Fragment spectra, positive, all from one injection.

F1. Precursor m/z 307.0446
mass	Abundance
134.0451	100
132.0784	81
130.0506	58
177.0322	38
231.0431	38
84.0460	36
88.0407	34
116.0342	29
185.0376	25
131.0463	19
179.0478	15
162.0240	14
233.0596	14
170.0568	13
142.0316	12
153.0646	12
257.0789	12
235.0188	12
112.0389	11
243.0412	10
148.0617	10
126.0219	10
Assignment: Small ions: 130.0506 C5H8NO3+, 116.0342 C4H6NO3+, 88.0407 C3H6NO2+. Formula: undetermined. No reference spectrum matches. Observed at 0.3 min.

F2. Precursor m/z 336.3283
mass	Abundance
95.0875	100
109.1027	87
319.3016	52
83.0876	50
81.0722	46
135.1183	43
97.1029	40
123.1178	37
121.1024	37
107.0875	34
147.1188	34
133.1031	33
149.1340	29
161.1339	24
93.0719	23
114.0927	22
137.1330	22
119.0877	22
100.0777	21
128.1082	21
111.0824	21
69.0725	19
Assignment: The ion is C22H42NO+. A better scan would help confirm this. Much of the strong signal is not assigned to this ion. Observed at 8.8 min.

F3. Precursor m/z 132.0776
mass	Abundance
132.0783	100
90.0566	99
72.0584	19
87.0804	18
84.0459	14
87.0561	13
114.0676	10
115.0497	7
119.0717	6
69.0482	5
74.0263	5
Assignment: The ion is C4H10N3O2+. A better scan would help confirm this. Observed at 0.3 min.

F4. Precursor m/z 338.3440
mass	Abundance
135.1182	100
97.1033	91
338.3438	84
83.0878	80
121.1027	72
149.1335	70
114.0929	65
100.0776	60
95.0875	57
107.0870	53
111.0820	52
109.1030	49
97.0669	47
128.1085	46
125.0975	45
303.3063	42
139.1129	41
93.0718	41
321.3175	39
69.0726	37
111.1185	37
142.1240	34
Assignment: Ion C22H44NO+, likely [M+H]+ of C22H43NO; structure open. Likely class: Fatty Acyls. Estimated probability 0.97. Observed at 9.2 min.
Peaks:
  338.3438 C22H44NO+ precursor
  321.3175 C22H41O+ loss of NH3
  303.3063 C22H39+ loss of H2O + NH3
  149.1335 C11H17+
  142.1240 C8H16NO+
  139.1129 C9H15O+
  135.1182 C10H15+
  128.1085 C7H14NO+
  125.0975 C8H13O+
  121.1027 C9H13+
  114.0929 C6H12NO+
  111.0820 C7H11O+
  107.0870 C8H11+

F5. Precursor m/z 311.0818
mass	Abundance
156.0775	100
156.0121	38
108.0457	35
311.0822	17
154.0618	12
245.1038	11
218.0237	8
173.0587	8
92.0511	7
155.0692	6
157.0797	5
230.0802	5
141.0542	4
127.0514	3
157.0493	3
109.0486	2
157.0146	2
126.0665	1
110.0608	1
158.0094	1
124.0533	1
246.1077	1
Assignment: [M+H]+ of C12H14N4O4S, probably Sulfadimethoxine, COc1cc(NS(=O)(=O)c2ccc(N)cc2)nc(OC)n1. Likely class: Benzene and substituted derivatives. Estimated probability 0.79. Observed at 3.9 min.
Chance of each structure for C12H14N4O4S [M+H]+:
  79% Sulfadimethoxine, COc1cc(NS(=O)(=O)c2ccc(N)cc2)nc(OC)n1
  9% sulphamoprine, COc1cc(OC)nc(NS(=O)(=O)c2ccc(N)cc2)n1
  5% Sulfadoxine, COc1ncnc(NS(=O)(=O)c2ccc(N)cc2)c1OC
  7% other
Peaks:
  311.0822 C12H15N4O4S+ precursor
  245.1038 C12H13N4O2+ loss of H2O2S
  218.0237 C6H8N3O4S+ (piece *S(=O)(=O)Nc1cc(OC)nc(OC)n1)
  156.0775 C6H10N3O2+ (piece *Nc1cc(OC)nc(OC)n1)
  156.0121 C6H6NO2S+ (piece *S(=O)(=O)c1ccc(N)cc1)
  154.0618 C6H8N3O2+ (piece *Nc1cc(OC)nc(OC)n1)
  108.0457 C6H6NO+

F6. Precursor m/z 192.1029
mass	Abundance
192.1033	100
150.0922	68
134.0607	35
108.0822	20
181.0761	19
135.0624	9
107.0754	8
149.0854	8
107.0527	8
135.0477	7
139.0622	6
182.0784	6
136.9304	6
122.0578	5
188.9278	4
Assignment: The ion is C11H14NO2+. A better scan would help confirm this. Estimated probability 0.98. Observed at 2.5 min.
Peaks:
  192.1033 C11H14NO2+ precursor
  150.0922 C9H12NO+ loss of C2H2O
  134.0607 C8H8NO+ loss of C3H6O
  108.0822 C7H10N+ loss of C4H4O2

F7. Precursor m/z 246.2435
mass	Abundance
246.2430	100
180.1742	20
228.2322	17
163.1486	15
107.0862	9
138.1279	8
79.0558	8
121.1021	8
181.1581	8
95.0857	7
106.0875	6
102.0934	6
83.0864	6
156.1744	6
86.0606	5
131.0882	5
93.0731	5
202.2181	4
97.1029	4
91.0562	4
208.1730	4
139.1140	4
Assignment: The ion is C14H32NO2+. A better scan would help confirm this. Observed at 4.6 min.

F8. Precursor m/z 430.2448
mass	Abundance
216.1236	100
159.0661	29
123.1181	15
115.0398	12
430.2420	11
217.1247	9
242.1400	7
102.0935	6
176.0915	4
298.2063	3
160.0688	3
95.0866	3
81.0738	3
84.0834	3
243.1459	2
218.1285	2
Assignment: [M+H]+ of C21H35NO8, probably COC(=O)CCC(=O)OCCN1C(C)(C)CC(OC(=O)CCC(=O)OC)CC1(C)C. Estimated probability 0.78. Observed at 3.4 min.
Chance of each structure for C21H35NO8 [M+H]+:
  78% COC(=O)CCC(=O)OCCN1C(C)(C)CC(OC(=O)CCC(=O)OC)CC1(C)C
  22% other
Peaks:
  430.2420 C21H36NO8+ precursor
  242.1400 C12H20NO4+
  216.1236 C10H18NO4+
  159.0661 C7H11O4+ (piece *CCOC(=O)CCC(=O)OC)
  123.1181 C9H15+
  115.0398 C5H7O3+ (piece *C(=O)CCC(=O)OC)

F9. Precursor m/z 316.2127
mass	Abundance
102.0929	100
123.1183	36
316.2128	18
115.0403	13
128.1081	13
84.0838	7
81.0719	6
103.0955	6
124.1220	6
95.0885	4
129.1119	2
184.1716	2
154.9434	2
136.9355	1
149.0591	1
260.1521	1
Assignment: The ion is C16H30NO5+. A better scan would help confirm this. Much of the strong signal is not assigned to this ion. Observed at 2.4 min.

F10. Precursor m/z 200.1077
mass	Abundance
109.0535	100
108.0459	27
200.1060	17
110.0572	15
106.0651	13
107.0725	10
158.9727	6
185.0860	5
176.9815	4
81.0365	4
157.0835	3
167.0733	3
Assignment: Tentatively 3-(4-methylanilino)phenol, Cc1ccc(Nc2cccc(O)c2)cc1 or a related isomer (C13H13NO, [M+H]+). Estimated probability 0.50. Observed at 5.1 min.
Peaks:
  200.1060 C13H14NO+ precursor
  109.0535 C6H7NO+•
  108.0459 C6H6NO+ loss of C7H8
  106.0651 C7H8N+ loss of C6H6O

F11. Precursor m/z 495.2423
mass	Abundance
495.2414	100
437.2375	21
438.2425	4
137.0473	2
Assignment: Best ion formula, uncertain: C20H40NaO12+. A better scan would help confirm this. Estimated probability 0.70. Observed at 3.1 min.
Peaks:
  495.2414 C20H40NaO12+ precursor
  437.2375 C18H38NaO10+ loss of C2H2O2

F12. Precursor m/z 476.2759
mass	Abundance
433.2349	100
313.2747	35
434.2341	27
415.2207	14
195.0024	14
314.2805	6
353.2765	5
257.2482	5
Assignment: A weak lead: LPE 16:0, C21H44NO7P, [M+Na]+. Estimated probability 0.60. Observed at 6.5 min.
Peaks:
  433.2349 C19H39NaO7P+ loss of C2H5N
  313.2747 C19H37O3+
  257.2482 C16H33O2+

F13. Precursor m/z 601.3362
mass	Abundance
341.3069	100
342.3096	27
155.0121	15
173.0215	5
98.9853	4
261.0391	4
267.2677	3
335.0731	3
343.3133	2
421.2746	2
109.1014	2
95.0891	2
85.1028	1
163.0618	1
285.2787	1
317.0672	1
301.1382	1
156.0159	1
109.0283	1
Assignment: Probably LPI 18:0, C27H53O12P, as [M+H]+. Estimated probability 0.78. Observed at 7.0 min.
Peaks:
  341.3069 C21H41O3+
  173.0215 C3H10O6P+
  155.0121 C3H8O5P+
  98.9853 H4O4P+

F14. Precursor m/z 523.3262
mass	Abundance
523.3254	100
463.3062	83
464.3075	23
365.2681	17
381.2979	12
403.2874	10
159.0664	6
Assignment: Tentatively 2,3-diacetyloxypropyl 12-acetyloxyoctadecanoate, CCCCCCC(CCCCCCCCCCC(=O)OCC(COC(C)=O)OC(C)=O)OC(C)=O or a related isomer (C27H48O8, [M+Na]+). Estimated probability 0.52. Observed at 8.8 min.
Chance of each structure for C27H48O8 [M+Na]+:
  37% 2,3-diacetyloxypropyl 12-acetyloxyoctadecanoate, CCCCCCC(CCCCCCCCCCC(=O)OCC(COC(C)=O)OC(C)=O)OC(C)=O
  7% 1,3-diacetyloxypropan-2-yl 12-acetyloxyoctadecanoate, CCCCCCC(CCCCCCCCCCC(=O)OC(COC(C)=O)COC(C)=O)OC(C)=O
  6% CCCCCCCC(CCCCCCCCCC(=O)OCC(COC(C)=O)OC(C)=O)OC(C)=O
  3% 2,3-diacetyloxypropyl 3-acetyloxyoctadecanoate, CCCCCCCCCCCCCCCC(CC(=O)OCC(COC(C)=O)OC(C)=O)OC(C)=O
  47% other
Peaks:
  523.3254 C27H48NaO8+ precursor
  463.3062 C25H44NaO6+ loss of C2H4O2
  403.2874 C25H39O4+
  381.2979 C21H42NaO4+
  365.2681 C20H38NaO4+
  159.0664 C7H11O4+

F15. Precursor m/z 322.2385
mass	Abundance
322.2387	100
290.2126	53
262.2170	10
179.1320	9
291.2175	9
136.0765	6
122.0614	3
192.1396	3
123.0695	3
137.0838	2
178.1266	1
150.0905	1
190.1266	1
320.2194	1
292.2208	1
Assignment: Tentatively methyl 12-(5-hydroxy-6-methyl-2-pyridinyl)dodecanoate, COC(=O)CCCCCCCCCCCc1ccc(O)c(C)n1 or a related isomer (C19H31NO3, [M+H]+). Estimated probability 0.51. Observed at 4.8 min.
Chance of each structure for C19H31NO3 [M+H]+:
  27% methyl 12-(5-hydroxy-6-methyl-2-pyridinyl)dodecanoate, COC(=O)CCCCCCCCCCCc1ccc(O)c(C)n1
  73% other
Peaks:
  322.2387 C19H32NO3+ precursor
  290.2126 C18H28NO2+ loss of CH4O
  262.2170 C17H28NO+ loss of C2H4O2
  192.1396 C12H18NO+
  179.1320 C11H17NO+•
  136.0765 C8H10NO+
  122.0614 C7H8NO+

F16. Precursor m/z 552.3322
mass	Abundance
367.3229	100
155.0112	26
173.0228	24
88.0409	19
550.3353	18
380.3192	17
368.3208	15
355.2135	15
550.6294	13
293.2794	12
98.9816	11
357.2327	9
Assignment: A weak lead: LPS 20:1, C26H50NO9P, [M+H]+. Estimated probability 0.55. Observed at 7.2 min.
Peaks:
  380.3192 C23H42NO3+
  367.3229 C23H43O3+
  355.2135 C19H31O6+
  173.0228 C3H10O6P+
  155.0112 C3H8O5P+

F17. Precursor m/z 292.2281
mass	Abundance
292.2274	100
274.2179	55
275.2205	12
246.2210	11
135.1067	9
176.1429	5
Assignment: Ion C18H30NO2+, likely [M+H]+ of C18H29NO2; structure open. Estimated probability 0.74. Observed at 4.2 min.
Chance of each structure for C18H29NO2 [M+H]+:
  11% 2-amino-1-(4-hydroxyphenyl)dodecan-1-one, CCCCCCCCCCC(N)C(=O)c1ccc(O)cc1
  5% CC12CCC3C(CCC4NC(=O)CCC43C)C1CCC2O
  4% CC12CCC3C(CCC4C(=O)NCCC43C)C1CCC2O
  80% other
Peaks:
  292.2274 C18H30NO2+ precursor
  274.2179 C18H28NO+ loss of H2O

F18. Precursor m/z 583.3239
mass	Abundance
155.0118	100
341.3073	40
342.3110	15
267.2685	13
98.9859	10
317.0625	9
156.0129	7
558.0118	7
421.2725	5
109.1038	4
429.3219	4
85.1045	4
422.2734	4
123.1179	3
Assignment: Probably LPI 18:0, C27H53O12P, as [M+H-H2O]+. Estimated probability 0.77. Observed at 7.0 min.
Peaks:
  429.3219 C24H45O6+
  421.2725 C21H42O6P+
  341.3073 C21H41O3+
  267.2685 C18H35O+
  155.0118 C3H8O5P+

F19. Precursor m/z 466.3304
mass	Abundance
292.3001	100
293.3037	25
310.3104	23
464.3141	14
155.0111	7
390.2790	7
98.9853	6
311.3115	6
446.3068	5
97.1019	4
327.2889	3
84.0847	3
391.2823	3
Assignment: Probably LPE O-18:1, C23H48NO6P, as [M+H]+. Estimated probability 0.89. Observed at 6.8 min.
Peaks:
  390.2790 C20H41NO4P+ loss of C3H8O2
  310.3104 C20H40NO+
  292.3001 C20H38N+
  155.0111 C3H8O5P+
  98.9853 H4O4P+

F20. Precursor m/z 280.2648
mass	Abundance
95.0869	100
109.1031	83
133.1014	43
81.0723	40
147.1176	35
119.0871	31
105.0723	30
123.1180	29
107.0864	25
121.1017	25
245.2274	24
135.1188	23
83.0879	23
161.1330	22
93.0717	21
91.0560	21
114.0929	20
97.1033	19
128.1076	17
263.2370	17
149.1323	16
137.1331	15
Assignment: A weak lead: FA 18:2 amide, C18H33NO, [M+H]+. Estimated probability 0.65. Observed at 7.5 min.
Peaks:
  263.2370 C18H31O+ loss of NH3
  245.2274 C18H29+ loss of H2O + NH3
  149.1323 C11H17+
  147.1176 C11H15+
  137.1331 C10H17+
  133.1014 C10H13+
  128.1076 C7H14NO+
  123.1180 C9H15+
  121.1017 C9H13+
  119.0871 C9H11+
  114.0929 C6H12NO+
  107.0864 C8H11+
  95.0869 C7H11+

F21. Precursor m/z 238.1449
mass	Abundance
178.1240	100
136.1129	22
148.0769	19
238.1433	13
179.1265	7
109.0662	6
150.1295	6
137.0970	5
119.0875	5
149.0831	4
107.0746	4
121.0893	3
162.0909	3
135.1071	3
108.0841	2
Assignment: Ion C13H20NO3+, likely [M+H]+ of C13H19NO3; structure open. Estimated probability 0.86. Observed at 4.9 min.
Peaks:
  238.1433 C13H20NO3+ precursor
  178.1240 C11H16NO+ loss of C2H4O2
  150.1295 C10H16N+ loss of C3H4O3
  148.0769 C9H10NO+ loss of C4H10O2
  137.0970 C9H13O+
  136.1129 C9H14N+
  109.0662 C7H9O+

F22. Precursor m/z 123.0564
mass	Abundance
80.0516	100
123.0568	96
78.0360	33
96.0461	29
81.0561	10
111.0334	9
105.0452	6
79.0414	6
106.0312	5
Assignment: Best ion formula, uncertain: C6H7N2O+. The call may need more than this one scan. Much of the strong signal is not assigned to this ion. Observed at 0.3 min.

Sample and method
Source: Mus musculus
Acquired on: impact
Study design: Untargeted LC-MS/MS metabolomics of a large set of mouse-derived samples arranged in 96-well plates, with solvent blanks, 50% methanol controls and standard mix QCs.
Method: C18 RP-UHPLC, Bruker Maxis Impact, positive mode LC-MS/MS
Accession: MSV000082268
